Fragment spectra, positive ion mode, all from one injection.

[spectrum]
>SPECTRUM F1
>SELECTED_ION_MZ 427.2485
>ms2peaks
412.148(0.04)
409.233(0.08)
395.113(0.05)
365.139(0.70)
335.093(0.07)
219.065(0.06) "C12H11O4+"
208.072(0.05)
207.065(1.00) "C11H11O4+"
205.050(0.14) "C11H9O4+"
203.179(0.08) "C15H23+"
203.071(0.11) "C12H11O3+"
193.050(0.04) "C10H9O4+"
192.042(0.04)
191.070(0.06) "C11H11O3+"
179.070(0.05) "C10H11O3+"
177.055(0.16) "C10H9O3+"
164.047(0.06)
161.060(0.04)
151.075(0.04) "C9H11O2+"
151.039(0.09) "C8H7O3+"
147.117(0.06) "C11H15+"
133.101(0.08) "C10H13+"
121.102(0.05) "C9H13+"
121.065(0.04) "C8H9O+"
119.086(0.60) "C9H11+"
117.070(0.04) "C9H9+"
109.102(0.07) "C8H13+"
107.086(0.06) "C8H11+"
105.070(0.39) "C8H9+"
95.086(0.06) "C7H11+"
93.070(0.07) "C7H9+"
91.055(0.11) "C7H7+"
81.071(0.07) "C6H9+"
79.055(0.05) "C6H7+"
69.071(0.10) "C5H9+"
67.055(0.03)
Interpretation: Likely formula C26H34O5 ([M+H]+, ion C26H35O5+). Estimated probability 0.73. Energy setting: 27.5.
Candidates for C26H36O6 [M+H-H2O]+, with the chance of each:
  0.14 COc1cc(C=CC(=O)OC2CC(C)=CCC3(C)CCC(O)(C(C)C)C23)cc(OC)c1O
  0.86 other

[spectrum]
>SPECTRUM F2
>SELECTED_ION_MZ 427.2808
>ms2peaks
427.281(0.02) "C22H39N2O6+ (precursor)"
399.286(0.05) "C21H39N2O5+ loss of CO"
365.138(0.13)
314.196(0.09) "C16H28NO5+"
214.144(0.28) "C11H20NO3+"
207.066(0.02)
203.070(0.02)
186.149(0.69) "C10H20NO2+"
86.097(1.00) "C5H12N+"
73.066(0.02)
69.071(0.08) "C5H9+"
Interpretation: Likely formula C22H38N2O6 ([M+H]+, ion C22H39N2O6+). Class: Peptidomimetics. Estimated probability 0.83. Energy setting: 27.5.
Candidates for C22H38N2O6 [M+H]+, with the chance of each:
  0.43 Angolide, CCC(C)C1N=C(O)C(C(C)C)OC(=O)C(C(C)CC)N=C(O)C(C(C)C)OC1=O
  0.16 CC(C)C1OC(=O)C(C(C)C)N(C)C(=O)C(C(C)C)OC(=O)C(C(C)C)N(C)C1=O
  0.41 other

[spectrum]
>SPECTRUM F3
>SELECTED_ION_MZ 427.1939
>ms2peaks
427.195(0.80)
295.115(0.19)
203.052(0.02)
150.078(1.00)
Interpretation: Small ions: 150.078 C6H8N5+. Candidate ion formulas, none certain: C17H27N6O7+ (82% of fragment height). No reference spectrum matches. Energy setting: 27.5.

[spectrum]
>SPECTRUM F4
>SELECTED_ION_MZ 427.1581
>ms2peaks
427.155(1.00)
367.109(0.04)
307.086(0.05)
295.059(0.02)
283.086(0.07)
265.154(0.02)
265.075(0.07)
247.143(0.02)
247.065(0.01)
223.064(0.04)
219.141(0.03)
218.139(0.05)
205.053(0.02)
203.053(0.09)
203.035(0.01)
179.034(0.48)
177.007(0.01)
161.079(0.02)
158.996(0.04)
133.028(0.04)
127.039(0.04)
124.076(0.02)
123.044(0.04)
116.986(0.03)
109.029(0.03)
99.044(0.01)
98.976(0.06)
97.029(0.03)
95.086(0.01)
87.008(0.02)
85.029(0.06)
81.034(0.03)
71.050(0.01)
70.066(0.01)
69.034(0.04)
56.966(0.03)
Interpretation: Small ions: 127.039 C6H7O3+, 123.044 C7H7O2+, 109.029 C6H5O2+, 97.029 C5H5O2+. No formula scored well. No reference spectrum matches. Energy setting: 27.5.

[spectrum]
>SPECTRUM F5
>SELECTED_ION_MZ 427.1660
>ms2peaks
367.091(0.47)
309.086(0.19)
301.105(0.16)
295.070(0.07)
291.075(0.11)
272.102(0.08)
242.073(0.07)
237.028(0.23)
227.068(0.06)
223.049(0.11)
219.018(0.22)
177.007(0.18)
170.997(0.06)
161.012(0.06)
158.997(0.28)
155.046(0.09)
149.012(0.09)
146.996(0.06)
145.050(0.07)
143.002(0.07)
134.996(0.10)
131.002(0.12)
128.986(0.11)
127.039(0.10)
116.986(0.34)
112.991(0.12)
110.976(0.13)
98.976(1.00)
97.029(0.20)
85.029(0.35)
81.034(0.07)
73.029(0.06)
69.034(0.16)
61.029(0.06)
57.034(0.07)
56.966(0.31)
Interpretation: Small ions: 145.050 C6H9O4+, 127.039 C6H7O3+, 97.029 C5H5O2+. No formula scored well. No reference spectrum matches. Energy setting: 27.5.

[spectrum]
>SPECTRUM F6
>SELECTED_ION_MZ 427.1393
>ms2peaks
427.138(0.49) "C23H23O8+ (precursor)"
395.114(0.18) "C22H19O7+ loss of CH4O"
383.149(0.10) "C22H23O6+ loss of CO2"
365.140(0.27) "C22H21O5+ loss of CH2O3"
349.106(0.07)
339.122(0.19)
324.327(0.14)
269.081(0.09) "C16H13O4+"
259.097(0.18) "C15H15O4+"
245.082(0.12) "C14H13O4+"
227.032(0.44)
219.065(0.36) "C12H11O4+"
209.081(0.24) "C11H13O4+"
207.066(0.15) "C11H11O4+"
203.070(0.12) "C12H11O3+"
193.050(0.16) "C10H9O4+"
192.078(0.75) "C11H12O3+•"
191.070(1.00) "C11H11O3+"
179.070(0.40) "C10H11O3+"
177.055(0.27) "C10H9O3+"
169.050(0.12) "C8H9O4+"
167.034(0.08) "C8H7O4+"
164.047(0.16) "C9H8O3+•"
163.039(0.07) "C9H7O3+"
151.076(0.35) "C9H11O2+"
149.060(0.14) "C9H9O2+"
149.024(0.15) "C8H5O3+"
148.051(0.07)
147.044(0.21) "C9H7O2+"
139.075(0.07) "C8H11O2+"
121.065(0.20) "C8H9O+"
119.086(0.07) "C9H11+"
107.049(0.09) "C7H7O+"
105.071(0.12) "C8H9+"
95.086(0.07) "C7H11+"
91.055(0.12) "C7H7+"
Interpretation: Likely formula C23H22O8 ([M+H]+, ion C23H23O8+). Estimated probability 0.81. Energy setting: 27.5.

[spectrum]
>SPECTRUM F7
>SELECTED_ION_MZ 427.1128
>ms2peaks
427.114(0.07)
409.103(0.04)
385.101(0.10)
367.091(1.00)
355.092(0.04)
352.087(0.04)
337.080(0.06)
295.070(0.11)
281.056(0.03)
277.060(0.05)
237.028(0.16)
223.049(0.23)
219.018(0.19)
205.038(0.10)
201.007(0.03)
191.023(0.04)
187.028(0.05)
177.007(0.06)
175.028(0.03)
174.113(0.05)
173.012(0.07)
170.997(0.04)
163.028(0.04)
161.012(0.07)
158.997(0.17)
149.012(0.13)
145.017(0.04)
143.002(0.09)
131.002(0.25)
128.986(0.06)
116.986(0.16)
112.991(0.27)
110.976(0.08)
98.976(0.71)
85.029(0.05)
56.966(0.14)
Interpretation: Mass differences fit C2H4O2 to 367.091, C5H8O4 to 295.070. Small ions: 174.113 C8H16NO3+. No formula scored well. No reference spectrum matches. Energy setting: 27.5.

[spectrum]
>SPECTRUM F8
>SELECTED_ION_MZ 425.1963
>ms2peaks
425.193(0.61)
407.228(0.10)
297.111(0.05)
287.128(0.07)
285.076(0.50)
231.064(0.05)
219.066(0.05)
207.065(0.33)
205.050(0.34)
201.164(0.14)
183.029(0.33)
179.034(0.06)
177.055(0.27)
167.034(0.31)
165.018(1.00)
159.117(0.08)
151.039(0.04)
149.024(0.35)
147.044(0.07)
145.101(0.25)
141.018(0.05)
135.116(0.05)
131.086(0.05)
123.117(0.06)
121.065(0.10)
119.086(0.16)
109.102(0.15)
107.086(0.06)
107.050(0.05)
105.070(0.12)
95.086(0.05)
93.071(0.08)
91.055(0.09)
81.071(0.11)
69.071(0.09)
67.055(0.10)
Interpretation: Candidate ion formulas, none certain: C25H29O6+ (86% of fragment height). Under C25H29O6+: fragment formulas: 287.128 C17H19O4+, 285.076 C16H13O5+, 219.066 C12H11O4+, 207.065 C11H11O4+, 205.050 C11H9O4+, 201.164 C15H21+, 183.029 C8H7O5+, 179.034 C9H7O4+, 177.055 C10H9O3+, 167.034 C8H7O4+, 165.018 C8H5O4+, 159.117 C12H15+, 151.039 C8H7O3+, 149.024 C8H5O3+, 147.044 C9H7O2+, 145.101 C11H13+, 141.018 C6H5O4+, 135.116 C10H15+, 131.086 C10H11+, 123.117 C9H15+, 121.065 C8H9O+, 119.086 C9H11+, 109.102 C8H13+, 107.086 C8H11+, 107.050 C7H7O+, 105.070 C8H9+, 95.086 C7H11+, 93.071 C7H9+, 91.055 C7H7+, 81.071 C6H9+, 69.071 C5H9+, 67.055 C5H7+. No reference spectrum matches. Energy setting: 27.5.

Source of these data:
Species named by the depositors: Amorpha fruticosa
Mass spectrometer: Q Exactive
Study: Reference metabolome of Amorpha fruticosa, several tissues, redundant spectra removed
